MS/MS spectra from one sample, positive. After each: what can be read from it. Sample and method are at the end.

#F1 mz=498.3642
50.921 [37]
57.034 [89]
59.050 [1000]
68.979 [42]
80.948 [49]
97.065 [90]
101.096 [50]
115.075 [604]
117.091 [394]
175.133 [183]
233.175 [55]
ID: C24H52NO9+; most likely C24H48O9 as [M+NH4]+. No structure assigned. Class: Organooxygen compounds. Confidence 0.88. tR 199 s.
Assigned peaks: 233.175 C12H25O4+; 175.133 C9H19O3+; 117.091 C6H13O2+; 115.075 C6H11O2+; 101.096 C6H13O+; 97.065 C6H9O+; 59.050 C3H7O+; 57.034 C3H5O+

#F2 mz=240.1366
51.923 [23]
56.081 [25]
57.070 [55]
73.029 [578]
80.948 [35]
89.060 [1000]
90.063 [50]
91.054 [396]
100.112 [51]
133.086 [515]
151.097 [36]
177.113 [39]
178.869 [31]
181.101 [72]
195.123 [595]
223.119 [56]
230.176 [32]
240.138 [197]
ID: Ion formula probably C16H18NO+. A better scan would help confirm this. Some main peaks are unassigned, so the spectrum may be mixed. tR 216 s.

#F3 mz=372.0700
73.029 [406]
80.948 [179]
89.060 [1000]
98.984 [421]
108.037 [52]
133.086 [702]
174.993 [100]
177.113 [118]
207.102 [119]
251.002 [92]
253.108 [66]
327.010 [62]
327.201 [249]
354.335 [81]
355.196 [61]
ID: Fragments with one fitting formula: 89.060 C4H9O2+, 73.029 C3H5O2+. Formula: undetermined. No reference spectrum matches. tR 222 s.

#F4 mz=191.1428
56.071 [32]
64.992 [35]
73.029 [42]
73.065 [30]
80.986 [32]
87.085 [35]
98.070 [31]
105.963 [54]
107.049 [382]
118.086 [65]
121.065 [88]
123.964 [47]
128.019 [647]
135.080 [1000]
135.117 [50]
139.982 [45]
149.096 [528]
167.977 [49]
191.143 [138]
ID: Composition C13H19O+; not identified further. A better scan would help confirm this. Confidence 0.98. tR 224 s.
Structure candidates for C13H18O [M+H]+, most likely first: 4-[(E)-but-2-enylidene]-3,5,5-trimethylcyclohex-2-en-1-one, CC=CC=C1C(C)=CC(=O)CC1(C)C, p=26%; Damascenone, CC=CC(=O)C1=C(C)C=CCC1(C)C, p=24%; 1,5,9-trimethylbicyclo[4.3.1]deca-4,8-dien-3-one, CC1=CC(=O)CC2(C)CC1CC=C2C, p=3%; 4,8,8a-trimethyl-1,4a,5,6-tetrahydronaphthalen-2-one, CC1=CC(=O)CC2(C)C(C)=CCCC12, p=3%; 5,5,7-trimethyl-3,4,4a,6-tetrahydronaphthalen-2-one, CC1=CC2=CC(=O)CCC2C(C)(C)C1, p=3%; not listed, p=41%
Assigned peaks: 191.143 precursor; 149.096 C10H13O+ (loss of C3H6); 135.117 C10H15+ (loss of C3H4O); 135.080 C9H11O+ (loss of C4H8); 121.065 C8H9O+ (loss of C5H10); 107.049 C7H7O+ (loss of C6H12)

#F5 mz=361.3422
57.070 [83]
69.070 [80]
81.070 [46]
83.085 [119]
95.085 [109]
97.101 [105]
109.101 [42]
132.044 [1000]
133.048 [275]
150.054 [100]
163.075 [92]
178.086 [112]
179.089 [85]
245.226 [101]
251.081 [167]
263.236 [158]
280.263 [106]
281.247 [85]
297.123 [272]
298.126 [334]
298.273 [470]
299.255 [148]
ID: Fragments with one fitting formula: 97.101 C7H13+, 95.085 C7H11+, 83.085 C6H11+, 69.070 C5H9+, 57.070 C4H9+. Formula: undetermined. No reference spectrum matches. tR 226 s.

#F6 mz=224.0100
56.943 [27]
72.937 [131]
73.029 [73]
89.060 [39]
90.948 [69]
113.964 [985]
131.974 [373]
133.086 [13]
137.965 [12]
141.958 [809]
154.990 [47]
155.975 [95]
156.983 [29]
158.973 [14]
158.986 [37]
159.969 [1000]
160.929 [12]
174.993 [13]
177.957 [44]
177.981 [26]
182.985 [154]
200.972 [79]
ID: Likely inorganic or metal-containing ion. Confidence 0.80. tR 247 s.

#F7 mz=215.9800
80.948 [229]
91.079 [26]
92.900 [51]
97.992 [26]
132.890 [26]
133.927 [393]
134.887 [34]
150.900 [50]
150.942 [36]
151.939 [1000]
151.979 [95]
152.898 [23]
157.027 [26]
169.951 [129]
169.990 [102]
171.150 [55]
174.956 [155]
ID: Likely inorganic or metal-containing ion. Confidence 0.80. tR 250 s.

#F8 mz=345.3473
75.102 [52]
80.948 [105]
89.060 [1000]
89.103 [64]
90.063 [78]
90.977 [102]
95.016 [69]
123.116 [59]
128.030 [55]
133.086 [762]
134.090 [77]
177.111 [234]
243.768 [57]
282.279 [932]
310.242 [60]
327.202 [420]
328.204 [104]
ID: Ion formula probably C20H45N2O2+. This ion alone may not settle the call. Confidence 0.84. tR 267 s.
Assigned peaks: 282.279 C18H36NO+ (loss of C2H9NO); 123.116 C9H15+

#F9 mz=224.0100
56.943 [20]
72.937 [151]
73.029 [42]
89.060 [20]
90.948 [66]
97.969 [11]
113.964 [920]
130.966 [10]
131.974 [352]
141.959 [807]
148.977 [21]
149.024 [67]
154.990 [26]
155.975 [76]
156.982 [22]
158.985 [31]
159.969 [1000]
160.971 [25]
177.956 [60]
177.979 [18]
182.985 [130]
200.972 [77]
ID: Likely inorganic or metal-containing ion. Confidence 0.80. tR 280 s.

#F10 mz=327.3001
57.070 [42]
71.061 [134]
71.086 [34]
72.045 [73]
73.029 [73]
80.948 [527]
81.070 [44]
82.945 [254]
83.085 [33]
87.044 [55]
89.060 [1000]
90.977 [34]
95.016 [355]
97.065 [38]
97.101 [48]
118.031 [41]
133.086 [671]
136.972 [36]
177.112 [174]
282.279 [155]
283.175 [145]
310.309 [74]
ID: Ion formula probably C19H39N2O2+. Some main peaks are unassigned, so the spectrum may be mixed. tR 296 s.

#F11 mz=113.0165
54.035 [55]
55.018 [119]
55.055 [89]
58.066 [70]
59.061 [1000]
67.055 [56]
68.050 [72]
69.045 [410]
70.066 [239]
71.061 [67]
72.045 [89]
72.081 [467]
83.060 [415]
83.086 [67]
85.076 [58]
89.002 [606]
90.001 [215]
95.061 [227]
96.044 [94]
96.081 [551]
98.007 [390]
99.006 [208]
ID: Fragments with one fitting formula: 54.035 C3H4N+. Formula: undetermined. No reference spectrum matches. tR 313 s.

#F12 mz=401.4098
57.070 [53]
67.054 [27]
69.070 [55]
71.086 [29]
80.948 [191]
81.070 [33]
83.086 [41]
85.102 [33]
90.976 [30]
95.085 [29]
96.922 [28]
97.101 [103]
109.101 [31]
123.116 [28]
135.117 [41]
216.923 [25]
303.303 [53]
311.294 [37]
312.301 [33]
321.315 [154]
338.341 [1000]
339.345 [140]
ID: Fragments with one fitting formula: 97.101 C7H13+, 69.070 C5H9+, 57.070 C4H9+. Tentative formulas, best first: C24H53N2O2+ (63% of fragment height). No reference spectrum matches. tR 316 s.

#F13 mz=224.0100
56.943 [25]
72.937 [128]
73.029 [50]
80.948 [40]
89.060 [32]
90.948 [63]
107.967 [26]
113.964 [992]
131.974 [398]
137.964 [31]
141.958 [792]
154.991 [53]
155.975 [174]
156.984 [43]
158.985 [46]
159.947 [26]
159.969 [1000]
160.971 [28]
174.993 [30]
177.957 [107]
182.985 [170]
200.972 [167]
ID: Likely inorganic or metal-containing ion. Confidence 0.80. tR 337 s.

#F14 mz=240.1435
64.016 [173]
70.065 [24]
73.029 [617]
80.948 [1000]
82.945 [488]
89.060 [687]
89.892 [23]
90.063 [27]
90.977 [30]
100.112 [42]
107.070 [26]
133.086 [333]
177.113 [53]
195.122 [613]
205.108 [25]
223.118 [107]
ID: Composition C9H22NO6+; not identified further. Class: Carboxylic acids and derivatives. Confidence 1.00. tR 344 s.
Assigned peaks: 223.118 C9H19O6+ (loss of NH3); 195.122 C8H19O5+ (loss of CH3NO); 177.113 C8H17O4+ (loss of CH5NO2); 133.086 C6H13O3+; 89.060 C4H9O2+; 73.029 C3H5O2+

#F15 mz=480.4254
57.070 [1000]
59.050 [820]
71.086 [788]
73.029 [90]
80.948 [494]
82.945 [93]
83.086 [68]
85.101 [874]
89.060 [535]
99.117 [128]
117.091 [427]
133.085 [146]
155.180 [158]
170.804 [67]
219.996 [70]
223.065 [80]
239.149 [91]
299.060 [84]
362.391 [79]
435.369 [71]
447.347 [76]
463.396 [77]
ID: C26H58NO6+; most likely C26H54O6 as [M+NH4]+. No structure assigned. Confidence 0.86. tR 351 s.
Structure candidates for C26H54O6 [M+NH4]+, most likely first: CCCCCCCCCCCCOCC(C)OCC(C)OCC(C)OCC(C)OCCO (in silico), p=6%; CCCCCCCCCCCOCC(C)OCC(C)OCC(C)OCC(C)OCC(C)O (in silico), p=5%; not listed, p=89%
Assigned peaks: 435.369 C24H51O6+ (loss of C2H7N); 239.149 C10H23O6+; 155.180 C11H23+; 117.091 C6H13O2+; 99.117 C7H15+; 85.101 C6H13+; 83.086 C6H11+; 73.029 C3H5O2+; 71.086 C5H11+; 59.050 C3H7O+; 57.070 C4H9+

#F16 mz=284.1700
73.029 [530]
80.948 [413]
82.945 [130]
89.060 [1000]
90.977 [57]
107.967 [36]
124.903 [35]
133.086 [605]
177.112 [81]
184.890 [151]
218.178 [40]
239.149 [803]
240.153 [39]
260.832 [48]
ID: C11H26NO7+; most likely C11H22O7 as [M+NH4]+. No structure assigned. Confidence 0.89. tR 355 s.
Structure candidates for C11H22O7 [M+NH4]+, most likely first: O=COCCOCCOCCOCCOCCO (in silico), p=18%; not listed, p=82%
Assigned peaks: 239.149 C10H23O6+ (loss of CH3NO); 177.112 C8H17O4+; 133.086 C6H13O3+; 89.060 C4H9O2+; 73.029 C3H5O2+

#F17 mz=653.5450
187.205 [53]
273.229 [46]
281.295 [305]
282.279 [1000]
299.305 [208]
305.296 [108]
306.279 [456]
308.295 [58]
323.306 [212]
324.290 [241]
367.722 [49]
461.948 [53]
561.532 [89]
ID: C38H73N2O6+; most likely C38H72N2O6 as [M+H]+. No structure assigned. Confidence 0.75. tR 380 s.
Assigned peaks: 561.532 C36H69N2O2+ (loss of C2H4O4); 324.290 C20H38NO2+; 323.306 C20H39N2O+; 308.295 C20H38NO+; 306.279 C20H36NO+; 305.296 C20H37N2+; 299.305 C18H39N2O+; 282.279 C18H36NO+; 281.295 C18H37N2+

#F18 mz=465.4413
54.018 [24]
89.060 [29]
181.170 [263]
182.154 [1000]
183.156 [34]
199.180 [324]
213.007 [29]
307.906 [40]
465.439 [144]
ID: Tentative formulas, best first: C29H57N2O2+ (76% of fragment height). The first would be C29H56N2O2 as [M+H]+. If C29H57N2O2+: assigned ions: 199.180 C11H23N2O+, 182.154 C11H20NO+, 181.170 C11H21N2+. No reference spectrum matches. tR 380 s.

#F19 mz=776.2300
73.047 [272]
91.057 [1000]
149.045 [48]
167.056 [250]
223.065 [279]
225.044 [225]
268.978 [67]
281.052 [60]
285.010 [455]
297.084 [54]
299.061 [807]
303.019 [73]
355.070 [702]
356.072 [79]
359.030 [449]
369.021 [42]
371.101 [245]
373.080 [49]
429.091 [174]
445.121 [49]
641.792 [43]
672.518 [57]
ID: Likely siloxane background ion. Confidence 0.95. tR 384 s.

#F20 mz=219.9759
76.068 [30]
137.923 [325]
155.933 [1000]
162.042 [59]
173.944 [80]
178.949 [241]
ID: Likely inorganic or metal-containing ion. Confidence 0.80. tR 389 s.

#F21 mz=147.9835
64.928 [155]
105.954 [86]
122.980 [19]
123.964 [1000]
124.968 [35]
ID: Likely inorganic or metal-containing ion. Confidence 0.80. tR 410 s.

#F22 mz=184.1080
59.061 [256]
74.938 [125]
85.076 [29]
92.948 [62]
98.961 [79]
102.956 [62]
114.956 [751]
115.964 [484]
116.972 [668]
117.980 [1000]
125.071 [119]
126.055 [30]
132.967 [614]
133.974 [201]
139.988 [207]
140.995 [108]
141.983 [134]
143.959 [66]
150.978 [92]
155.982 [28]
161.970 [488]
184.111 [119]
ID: Ion formula probably C8H14N3O2+. This ion alone may not settle the call. Some main peaks are unassigned, so the spectrum may be mixed. tR 439 s.

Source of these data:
Source given for the study: environmental samples
MS platform: Q Exactive
Preparation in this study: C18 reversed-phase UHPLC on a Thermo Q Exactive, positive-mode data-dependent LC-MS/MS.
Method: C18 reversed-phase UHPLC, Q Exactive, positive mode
Project: EMP 500 Metabolomics
